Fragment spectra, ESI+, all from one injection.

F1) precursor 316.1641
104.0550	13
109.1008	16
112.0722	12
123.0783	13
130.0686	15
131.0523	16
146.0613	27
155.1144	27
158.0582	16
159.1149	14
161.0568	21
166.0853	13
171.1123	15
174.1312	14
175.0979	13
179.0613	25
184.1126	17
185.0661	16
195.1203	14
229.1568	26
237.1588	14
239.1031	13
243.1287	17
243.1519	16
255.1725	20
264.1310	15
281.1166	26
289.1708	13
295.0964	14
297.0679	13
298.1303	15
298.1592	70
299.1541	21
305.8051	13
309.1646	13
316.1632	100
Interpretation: Tentative composition C17H22N3O3+. A better scan would help confirm this. RT = 3.5 min

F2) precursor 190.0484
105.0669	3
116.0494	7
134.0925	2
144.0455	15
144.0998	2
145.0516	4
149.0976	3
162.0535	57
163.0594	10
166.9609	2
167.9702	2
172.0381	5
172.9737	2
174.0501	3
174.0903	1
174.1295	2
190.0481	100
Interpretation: Tentative composition C10H8NO3+. A better scan would help confirm this. RT = 3.3 min.
Assigned peaks: 116.0494 = C8H6N+ | 162.0535 = C9H8NO2+ | 172.0381 = C10H6NO2+ | 190.0481 = precursor
Chance of each structure for C10H7NO3 [M+H]+: 0.31 Kynurenic acid, O=C(O)c1cc(=O)c2ccccc2[nH]1 | 0.06 8-hydroxy-2-quinolinecarboxylic acid, O=C(O)c1ccc2cccc(O)c2n1 | 0.63 other

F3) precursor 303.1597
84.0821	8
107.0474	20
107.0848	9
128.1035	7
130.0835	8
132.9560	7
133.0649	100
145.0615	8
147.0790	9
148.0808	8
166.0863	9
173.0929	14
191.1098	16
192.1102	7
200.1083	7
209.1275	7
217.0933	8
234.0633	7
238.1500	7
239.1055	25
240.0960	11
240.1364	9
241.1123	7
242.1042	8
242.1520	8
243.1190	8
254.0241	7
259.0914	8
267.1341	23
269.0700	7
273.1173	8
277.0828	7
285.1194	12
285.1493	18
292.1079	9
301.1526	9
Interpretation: [M+H]+ of C18H22O4; best candidate, uncertain: Enterodiol, OCC(Cc1cccc(O)c1)C(CO)Cc1cccc(O)c1. RT = 3.4 min.
Assigned peaks: 107.0474 = C7H7O+ | 107.0848 = C8H11+ | 133.0649 = C9H9O+ | 147.0790 = C10H11O+ | 239.1055 = C16H15O2+ | 267.1341 = C18H19O2+ | 285.1493 = C18H21O3+
Chance of each structure for C18H22O4 [M+H]+: 0.61 Enterodiol, OCC(Cc1cccc(O)c1)C(CO)Cc1cccc(O)c1 | 0.39 other

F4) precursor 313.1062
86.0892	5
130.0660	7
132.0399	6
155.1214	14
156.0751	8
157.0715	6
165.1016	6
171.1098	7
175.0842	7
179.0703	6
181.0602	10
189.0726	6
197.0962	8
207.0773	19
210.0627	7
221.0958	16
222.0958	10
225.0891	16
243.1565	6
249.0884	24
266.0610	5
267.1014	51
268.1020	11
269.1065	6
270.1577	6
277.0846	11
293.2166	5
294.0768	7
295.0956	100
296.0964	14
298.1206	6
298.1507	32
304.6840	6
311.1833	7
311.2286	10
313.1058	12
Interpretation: C18H17O5+; most likely C18H16O5 as [M+H]+. No structure assigned. RT = 3.6 min.
Assigned peaks: 179.0703 = C10H11O3+ | 197.0962 = C14H13O+ | 207.0773 = C15H11O+ | 221.0958 = C16H13O+ | 225.0891 = C15H13O2+ | 249.0884 = C17H13O2+ | 267.1014 = C17H15O3+ | 277.0846 = C18H13O3+ | 295.0956 = C18H15O4+ | 313.1058 = precursor

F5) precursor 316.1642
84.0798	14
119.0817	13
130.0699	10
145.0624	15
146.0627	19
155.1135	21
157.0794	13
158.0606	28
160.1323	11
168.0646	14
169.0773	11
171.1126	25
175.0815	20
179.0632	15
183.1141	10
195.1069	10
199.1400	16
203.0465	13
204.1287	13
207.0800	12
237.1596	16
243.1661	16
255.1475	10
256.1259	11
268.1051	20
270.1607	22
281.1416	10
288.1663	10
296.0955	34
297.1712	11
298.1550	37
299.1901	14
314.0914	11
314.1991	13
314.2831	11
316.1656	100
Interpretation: Likely CC(C)CC1NC(=O)C2CC3(O)c4ccccc4NC3N2C1=O or a close isomer (C17H21N3O3, [M+H]+). RT = 3.6 min

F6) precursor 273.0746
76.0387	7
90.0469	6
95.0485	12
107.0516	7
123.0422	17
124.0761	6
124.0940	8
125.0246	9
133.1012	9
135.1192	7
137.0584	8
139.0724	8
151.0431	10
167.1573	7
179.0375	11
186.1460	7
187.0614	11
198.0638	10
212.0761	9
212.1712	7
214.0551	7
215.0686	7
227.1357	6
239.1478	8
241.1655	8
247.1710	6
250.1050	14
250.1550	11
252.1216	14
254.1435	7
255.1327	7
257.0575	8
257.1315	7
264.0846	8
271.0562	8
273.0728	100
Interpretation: Tentative composition C15H13O5+. RT = 3.4 min

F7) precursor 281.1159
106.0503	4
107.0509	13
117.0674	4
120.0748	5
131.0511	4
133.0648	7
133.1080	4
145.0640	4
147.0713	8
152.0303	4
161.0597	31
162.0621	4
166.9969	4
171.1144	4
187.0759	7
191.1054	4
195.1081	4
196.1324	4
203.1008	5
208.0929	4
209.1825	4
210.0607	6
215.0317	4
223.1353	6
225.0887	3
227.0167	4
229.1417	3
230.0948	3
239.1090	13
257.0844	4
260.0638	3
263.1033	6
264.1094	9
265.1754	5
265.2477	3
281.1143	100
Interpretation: Ion formula C18H17O3+; adduct and structure open. RT = 3.4 min

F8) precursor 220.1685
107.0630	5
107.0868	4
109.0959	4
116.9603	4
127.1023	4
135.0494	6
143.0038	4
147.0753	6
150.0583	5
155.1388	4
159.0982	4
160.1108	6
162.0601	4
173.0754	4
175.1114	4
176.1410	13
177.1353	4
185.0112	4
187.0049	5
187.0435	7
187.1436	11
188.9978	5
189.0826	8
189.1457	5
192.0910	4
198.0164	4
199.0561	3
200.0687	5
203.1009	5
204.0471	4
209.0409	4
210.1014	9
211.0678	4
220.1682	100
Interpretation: Tentative composition C14H22NO+. RT = 3.3 min

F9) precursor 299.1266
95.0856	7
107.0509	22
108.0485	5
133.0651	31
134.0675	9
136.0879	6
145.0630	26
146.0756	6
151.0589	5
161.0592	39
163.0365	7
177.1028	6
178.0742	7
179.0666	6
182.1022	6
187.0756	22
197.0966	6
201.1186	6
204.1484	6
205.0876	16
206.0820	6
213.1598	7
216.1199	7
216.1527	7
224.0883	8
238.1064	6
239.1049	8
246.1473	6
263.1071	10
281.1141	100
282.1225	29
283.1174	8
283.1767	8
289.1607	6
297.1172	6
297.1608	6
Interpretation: [M+H]+ of C18H18O4; best candidate, uncertain: Enterolactone, O=C1OCC(Cc2cccc(O)c2)C1Cc1cccc(O)c1. RT = 3.4 min.
Assigned peaks: 95.0856 = C7H11+ | 133.0651 = C9H9O+ | 145.0630 = C10H9O+ | 161.0592 = C10H9O2+ | 163.0365 = C9H7O3+ | 187.0756 = C12H11O2+ | 197.0966 = C14H13O+ | 239.1049 = C16H15O2+ | 263.1071 = C18H15O2+ | 281.1141 = C18H17O3+
Chance of each structure for C18H18O4 [M+H]+: 0.55 Enterolactone, O=C1OCC(Cc2cccc(O)c2)C1Cc1cccc(O)c1 | 0.03 O=C(O)CCc1ccc2c(c1)CCC(c1ccc(O)cc1)O2 (in silico) | 0.42 other

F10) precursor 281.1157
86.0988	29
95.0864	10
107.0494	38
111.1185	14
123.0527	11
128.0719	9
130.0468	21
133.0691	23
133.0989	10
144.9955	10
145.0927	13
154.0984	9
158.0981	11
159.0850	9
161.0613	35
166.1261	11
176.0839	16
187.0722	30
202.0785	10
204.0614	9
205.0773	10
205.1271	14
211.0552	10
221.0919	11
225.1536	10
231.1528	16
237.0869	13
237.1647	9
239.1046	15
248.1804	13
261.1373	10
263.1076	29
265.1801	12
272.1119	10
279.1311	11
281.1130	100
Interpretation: Tentative composition C18H17O3+. Much of the strong signal is not assigned to this ion. RT = 3.4 min

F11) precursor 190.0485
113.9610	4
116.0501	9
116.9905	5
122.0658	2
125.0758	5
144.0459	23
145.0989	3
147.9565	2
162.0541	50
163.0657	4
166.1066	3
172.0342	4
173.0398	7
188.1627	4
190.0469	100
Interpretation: C10H8NO3+; most likely C10H7NO3 as [M+H]+. No structure assigned. A better scan would help confirm this. RT = 3.3 min.
Assigned peaks: 116.0501 = C8H6N+ | 162.0541 = C9H8NO2+ | 190.0469 = precursor
Chance of each structure for C10H7NO3 [M+H]+: 0.42 Kynurenic acid, O=C(O)c1cc(=O)c2ccccc2[nH]1 | 0.08 8-hydroxy-2-quinolinecarboxylic acid, O=C(O)c1ccc2cccc(O)c2n1 | 0.50 other

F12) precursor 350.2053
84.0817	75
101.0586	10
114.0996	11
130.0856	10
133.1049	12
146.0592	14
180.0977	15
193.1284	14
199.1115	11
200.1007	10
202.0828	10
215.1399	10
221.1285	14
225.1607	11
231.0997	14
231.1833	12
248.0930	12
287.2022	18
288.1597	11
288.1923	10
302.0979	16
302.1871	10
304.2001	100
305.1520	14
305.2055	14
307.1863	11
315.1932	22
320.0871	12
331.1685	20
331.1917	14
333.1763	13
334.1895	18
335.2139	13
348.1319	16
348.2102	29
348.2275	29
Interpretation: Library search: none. Formula candidates: C18H28N3O4+ (score 0.52, explains 58%). If right, neutral C18H27N3O4, [M+H]+. Under C18H28N3O4+: peaks explained: 333.1763 C18H25N2O4+, 304.2001 C17H26N3O2+, 302.1871 C17H24N3O2+, 288.1597 C17H22NO3+, 231.1833 C15H23N2+, 231.0997 C14H15O3+, 221.1285 C12H17N2O2+, 202.0828 C7H12N3O4+, 200.1007 C8H14N3O3+, 199.1115 C14H15O+, 180.0977 C5H14N3O4+, 146.0592 C9H8NO+, 130.0856 C6H12NO2+, 101.0586 C5H9O2+, 84.0817 C5H10N+. Mass differences fit NH3 to 333.1763, CH2O2 to 304.2001. RT = 3.4 min

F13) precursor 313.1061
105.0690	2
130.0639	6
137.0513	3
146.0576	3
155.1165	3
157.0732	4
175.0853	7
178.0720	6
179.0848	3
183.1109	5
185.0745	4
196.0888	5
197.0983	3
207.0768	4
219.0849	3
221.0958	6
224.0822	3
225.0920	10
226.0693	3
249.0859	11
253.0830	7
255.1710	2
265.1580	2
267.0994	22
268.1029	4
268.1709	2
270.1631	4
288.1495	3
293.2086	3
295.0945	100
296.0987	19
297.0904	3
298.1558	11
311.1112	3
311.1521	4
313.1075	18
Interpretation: Tentative composition C18H17O5+. A better scan would help confirm this. RT = 3.6 min.
Assigned peaks: 221.0958 = C16H13O+ | 225.0920 = C15H13O2+ | 253.0830 = C16H13O3+ | 267.0994 = C17H15O3+ | 295.0945 = C18H15O4+ | 313.1075 = precursor

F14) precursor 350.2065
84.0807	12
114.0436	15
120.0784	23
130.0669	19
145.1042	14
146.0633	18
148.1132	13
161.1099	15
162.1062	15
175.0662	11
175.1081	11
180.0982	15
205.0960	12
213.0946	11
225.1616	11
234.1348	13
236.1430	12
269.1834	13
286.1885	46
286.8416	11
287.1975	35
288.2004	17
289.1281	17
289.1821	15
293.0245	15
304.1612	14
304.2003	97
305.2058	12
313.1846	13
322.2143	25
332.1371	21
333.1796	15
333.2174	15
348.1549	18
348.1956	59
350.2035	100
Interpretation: Tentative composition C18H28N3O4+. RT = 3.4 min

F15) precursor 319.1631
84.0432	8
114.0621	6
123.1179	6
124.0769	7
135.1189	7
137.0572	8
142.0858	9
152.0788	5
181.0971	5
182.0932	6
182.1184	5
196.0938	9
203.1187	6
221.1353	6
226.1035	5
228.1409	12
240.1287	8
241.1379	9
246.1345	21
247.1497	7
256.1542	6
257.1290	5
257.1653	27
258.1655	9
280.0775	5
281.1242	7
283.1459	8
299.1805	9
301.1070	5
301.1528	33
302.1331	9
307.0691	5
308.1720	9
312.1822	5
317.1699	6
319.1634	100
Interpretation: Tentative composition C17H23N2O4+. A better scan would help confirm this. RT = 3.3 min

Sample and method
Species: Mus musculus
Mass spectrometer: maXis
Antibiotics: none
Material: feces
Strain: C57Bl/6
Time: 2 months
Method: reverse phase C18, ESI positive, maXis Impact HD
Treatment: normal chow diet
Extract: ethanol-water (9:1)
Study: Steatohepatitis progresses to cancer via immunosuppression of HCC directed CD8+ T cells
